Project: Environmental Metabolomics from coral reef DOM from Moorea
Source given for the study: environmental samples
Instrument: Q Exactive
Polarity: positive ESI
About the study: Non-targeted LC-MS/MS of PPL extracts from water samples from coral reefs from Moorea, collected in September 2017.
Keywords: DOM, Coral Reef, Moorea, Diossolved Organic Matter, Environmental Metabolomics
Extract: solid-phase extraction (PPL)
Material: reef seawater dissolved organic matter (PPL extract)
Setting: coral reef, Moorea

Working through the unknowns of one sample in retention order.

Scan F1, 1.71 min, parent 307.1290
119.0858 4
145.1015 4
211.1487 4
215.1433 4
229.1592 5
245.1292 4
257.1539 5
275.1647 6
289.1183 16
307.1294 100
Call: Tentative composition C15H19N2O5+. This scan alone may not settle the call. Estimated probability 0.85.

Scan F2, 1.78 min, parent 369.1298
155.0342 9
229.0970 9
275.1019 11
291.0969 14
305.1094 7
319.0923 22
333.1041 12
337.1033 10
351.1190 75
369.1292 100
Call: Assigned ions: 351.1190 C16H19N2O7+, 337.1033 C15H17N2O7+, 319.0923 C15H15N2O6+, 155.0342 C7H7O4+. Ion C16H21N2O8+, likely [M+H]+ of C16H20N2O8; structure open. Estimated probability 0.82.

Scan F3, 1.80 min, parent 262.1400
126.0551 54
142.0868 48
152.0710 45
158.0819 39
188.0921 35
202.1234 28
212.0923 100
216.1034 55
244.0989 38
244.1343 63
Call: Small ions: 152.0710 C8H10NO2+, 142.0868 C7H12NO2+, 126.0551 C6H8NO2+.

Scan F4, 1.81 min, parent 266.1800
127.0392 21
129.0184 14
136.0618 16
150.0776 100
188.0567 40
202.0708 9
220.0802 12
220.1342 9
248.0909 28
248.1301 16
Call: Not annotated.

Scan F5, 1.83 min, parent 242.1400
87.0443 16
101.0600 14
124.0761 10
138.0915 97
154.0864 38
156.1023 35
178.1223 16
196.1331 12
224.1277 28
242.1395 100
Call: Ion C12H20NO4+, likely [M+H]+ of C12H19NO4; structure open. Estimated probability 0.88.

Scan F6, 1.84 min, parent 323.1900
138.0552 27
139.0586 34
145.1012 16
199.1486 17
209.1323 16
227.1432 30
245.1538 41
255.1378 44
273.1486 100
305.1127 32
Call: Unassigned.

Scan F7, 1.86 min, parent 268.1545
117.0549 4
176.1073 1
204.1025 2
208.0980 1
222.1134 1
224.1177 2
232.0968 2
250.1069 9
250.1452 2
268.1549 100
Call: Fragments: 222.1134 C12H16NO3+, 208.0980 C11H14NO3+, 204.1025 C12H14NO2+, 176.1073 C11H14NO+, 117.0549 C5H9O3+. Tentative composition C14H22NO4+.

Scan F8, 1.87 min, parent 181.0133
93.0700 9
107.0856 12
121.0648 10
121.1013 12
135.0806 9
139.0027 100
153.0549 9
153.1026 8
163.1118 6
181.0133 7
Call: Tentative composition C8H5O5+. Estimated probability 0.72.

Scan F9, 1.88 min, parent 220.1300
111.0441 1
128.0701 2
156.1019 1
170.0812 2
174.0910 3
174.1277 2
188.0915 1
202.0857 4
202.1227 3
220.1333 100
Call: Small ions: 174.0910 C11H12NO+, 156.1019 C8H14NO2+, 111.0441 C6H7O2+.

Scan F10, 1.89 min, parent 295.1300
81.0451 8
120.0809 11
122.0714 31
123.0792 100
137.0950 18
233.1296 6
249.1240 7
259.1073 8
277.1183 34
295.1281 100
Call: Main product ions: 277.1183 C14H17N2O4+, 259.1073 C14H15N2O3+, 120.0809 C8H10N+. Ion C14H19N2O5+, likely [M+H]+ of C14H18N2O5; structure open.

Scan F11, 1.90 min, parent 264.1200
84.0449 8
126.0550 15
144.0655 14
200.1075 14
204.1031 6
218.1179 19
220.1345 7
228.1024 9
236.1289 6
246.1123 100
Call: Small ions: 144.0655 C6H10NO3+, 126.0550 C6H8NO2+, 84.0449 C4H6NO+.

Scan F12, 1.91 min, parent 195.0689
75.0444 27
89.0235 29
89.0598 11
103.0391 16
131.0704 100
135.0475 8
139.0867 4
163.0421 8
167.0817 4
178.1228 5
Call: Fragment formulas: 131.0704 C6H11O3+, 103.0391 C4H7O3+, 89.0235 C3H5O3+, 75.0444 C3H7O2+. Ion C7H15O4S+, likely [M+H]+ of C7H14O4S; structure open. Estimated probability 0.81.

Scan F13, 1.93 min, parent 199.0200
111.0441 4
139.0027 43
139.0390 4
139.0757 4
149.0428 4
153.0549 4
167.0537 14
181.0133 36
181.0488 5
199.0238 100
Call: No confident match or formula.

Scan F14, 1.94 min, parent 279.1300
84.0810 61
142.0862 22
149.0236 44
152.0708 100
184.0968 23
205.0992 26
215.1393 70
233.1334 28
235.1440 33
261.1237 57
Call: Small ions: 152.0708 C8H10NO2+, 142.0862 C7H12NO2+, 84.0810 C5H10N+. Possible markers: 84.0810 (lysine or pipecolate immonium).

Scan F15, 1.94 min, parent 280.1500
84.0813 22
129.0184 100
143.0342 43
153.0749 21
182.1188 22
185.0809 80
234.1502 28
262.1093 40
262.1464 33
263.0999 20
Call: Small ions: 84.0813 C5H10N+. Possible markers: 84.0813 (lysine or pipecolate immonium).

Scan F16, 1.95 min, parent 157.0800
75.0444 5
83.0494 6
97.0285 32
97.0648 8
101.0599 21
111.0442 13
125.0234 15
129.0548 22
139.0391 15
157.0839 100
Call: Unknown.

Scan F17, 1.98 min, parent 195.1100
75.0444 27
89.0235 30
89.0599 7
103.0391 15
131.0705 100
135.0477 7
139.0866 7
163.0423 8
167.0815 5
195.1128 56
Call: Small ions: 139.0866 C7H11N2O+, 89.0599 C4H9O2+, 75.0444 C3H7O2+.

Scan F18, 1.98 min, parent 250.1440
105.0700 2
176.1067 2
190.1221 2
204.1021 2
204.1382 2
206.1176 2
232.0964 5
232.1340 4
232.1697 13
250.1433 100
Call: Peaks explained: 232.1340 C14H18NO2+, 204.1382 C13H18NO+, 204.1021 C12H14NO2+, 190.1221 C12H16NO+, 176.1067 C11H14NO+, 105.0700 C8H9+. Tentative composition C14H20NO3+.

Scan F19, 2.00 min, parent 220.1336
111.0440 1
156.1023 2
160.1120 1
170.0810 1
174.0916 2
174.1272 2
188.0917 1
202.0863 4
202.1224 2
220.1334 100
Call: Peaks explained: 202.1224 C13H16NO+, 174.0916 C11H12NO+. The ion is C13H18NO2+. Estimated probability 1.00.

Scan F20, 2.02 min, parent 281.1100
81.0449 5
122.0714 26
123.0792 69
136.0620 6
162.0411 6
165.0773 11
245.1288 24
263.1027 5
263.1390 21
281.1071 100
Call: Small ions: 162.0411 C6H4N5O+, 136.0620 C5H6N5+, 81.0449 C4H5N2+.

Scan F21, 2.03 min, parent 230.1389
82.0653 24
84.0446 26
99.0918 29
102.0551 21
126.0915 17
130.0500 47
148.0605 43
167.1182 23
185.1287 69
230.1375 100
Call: Peaks explained: 148.0605 C5H10NO4+, 130.0500 C5H8NO3+. The ion is C11H20NO4+. Likely class: Carboxylic acids and derivatives. Estimated probability 1.00.

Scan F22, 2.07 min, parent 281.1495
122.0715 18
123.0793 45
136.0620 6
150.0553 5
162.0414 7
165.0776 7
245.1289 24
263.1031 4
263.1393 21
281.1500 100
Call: Fragments: 263.1393 C14H19N2O3+, 245.1289 C14H17N2O2+, 150.0553 C8H8NO2+. Ion C14H21N2O4+, likely [M+H]+ of C14H20N2O4; structure open.

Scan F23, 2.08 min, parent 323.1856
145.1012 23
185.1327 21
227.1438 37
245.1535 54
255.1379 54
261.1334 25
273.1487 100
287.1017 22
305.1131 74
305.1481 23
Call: Main product ions: 273.1487 C17H21O3+, 255.1379 C17H19O2+, 245.1535 C16H21O2+, 227.1438 C16H19O+. Ion C18H27O5+, likely [M+H]+ of C18H26O5; structure open. Estimated probability 0.82.

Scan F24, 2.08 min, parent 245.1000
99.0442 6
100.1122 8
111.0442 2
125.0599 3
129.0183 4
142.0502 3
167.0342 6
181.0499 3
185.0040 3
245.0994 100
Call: Tentative composition C9H18NaO6+. This scan alone may not settle the call.

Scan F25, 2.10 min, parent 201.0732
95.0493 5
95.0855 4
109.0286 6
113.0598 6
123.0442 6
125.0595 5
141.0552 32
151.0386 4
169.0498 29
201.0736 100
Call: Peaks explained: 141.0552 C7H9O3+, 125.0595 C7H9O2+, 123.0442 C7H7O2+, 113.0598 C6H9O2+, 109.0286 C6H5O2+, 95.0493 C6H7O+. Tentative composition C7H14NaO5+. Estimated probability 0.67.

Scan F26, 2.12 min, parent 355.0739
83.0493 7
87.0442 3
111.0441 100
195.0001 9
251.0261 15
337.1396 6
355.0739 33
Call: Tentative formulas, best first: C19H16O5P+ (score 0.32, explains 57%). Small ions: 111.0441 C6H7O2+, 83.0493 C5H7O+.

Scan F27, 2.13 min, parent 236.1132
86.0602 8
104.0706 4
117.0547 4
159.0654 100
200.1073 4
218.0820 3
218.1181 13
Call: Main product ions: 159.0654 C7H11O4+, 117.0547 C5H9O3+. Likely triacetin, CC(=O)OCC(COC(C)=O)OC(C)=O (C9H14O6, [M+NH4]+). Estimated probability 0.82.
Structure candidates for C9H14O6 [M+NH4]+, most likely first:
triacetin, CC(=O)OCC(COC(C)=O)OC(C)=O (82%)
1,1-diacetyloxypropan-2-yl acetate, CC(=O)OC(C)C(OC(C)=O)OC(C)=O (4%)
not listed (14%)

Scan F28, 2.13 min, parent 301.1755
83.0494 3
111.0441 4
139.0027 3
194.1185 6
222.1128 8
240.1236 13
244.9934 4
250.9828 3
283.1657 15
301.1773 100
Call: Tentative composition C14H25N2O5+. This scan alone may not settle the call. Estimated probability 0.84.

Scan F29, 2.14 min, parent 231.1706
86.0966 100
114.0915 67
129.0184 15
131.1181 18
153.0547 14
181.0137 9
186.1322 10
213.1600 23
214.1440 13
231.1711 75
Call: Fragments: 214.1440 C11H20NO3+, 213.1600 C11H21N2O2+, 131.1181 C6H15N2O+, 114.0915 C6H12NO+, 86.0966 C5H12N+. Ion C11H23N2O3+, likely [M+H]+ of C11H22N2O3; structure open. Estimated probability 0.85.

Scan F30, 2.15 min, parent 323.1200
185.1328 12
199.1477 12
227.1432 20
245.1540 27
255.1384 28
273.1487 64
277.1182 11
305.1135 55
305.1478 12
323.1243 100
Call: Unknown.

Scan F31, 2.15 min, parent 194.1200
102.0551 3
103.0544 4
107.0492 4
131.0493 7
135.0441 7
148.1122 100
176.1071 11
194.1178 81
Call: Fragments: 176.1071 C11H14NO+, 148.1122 C10H14N+, 135.0441 C8H7O2+, 131.0493 C9H7O+. Ion C11H16NO2+, likely [M+H]+ of C11H15NO2; structure open. Estimated probability 0.88.

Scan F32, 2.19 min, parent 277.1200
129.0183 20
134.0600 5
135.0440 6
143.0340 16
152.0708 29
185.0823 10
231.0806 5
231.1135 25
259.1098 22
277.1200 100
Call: Fragment formulas: 231.1135 C13H15N2O2+, 152.0708 C8H10NO2+, 129.0183 C5H5O4+. Ion C14H17N2O4+, likely [M+H]+ of C14H16N2O4; structure open. Estimated probability 0.70.

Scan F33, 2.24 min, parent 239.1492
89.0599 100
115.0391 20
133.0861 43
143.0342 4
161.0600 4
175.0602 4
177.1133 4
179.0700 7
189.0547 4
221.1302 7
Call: Tentatively pentaethylene glycol, OCCOCCOCCOCCOCCO or a related isomer (C10H22O6, [M+H]+). This scan alone may not settle the call. Estimated probability 0.53.
Structure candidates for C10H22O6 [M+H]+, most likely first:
pentaethylene glycol, OCCOCCOCCOCCOCCO (39%)
not listed (61%)

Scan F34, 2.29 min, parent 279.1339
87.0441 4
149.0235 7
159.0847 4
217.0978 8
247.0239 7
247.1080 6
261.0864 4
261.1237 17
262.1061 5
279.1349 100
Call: Tentative composition C14H19N2O4+. Estimated probability 0.54.
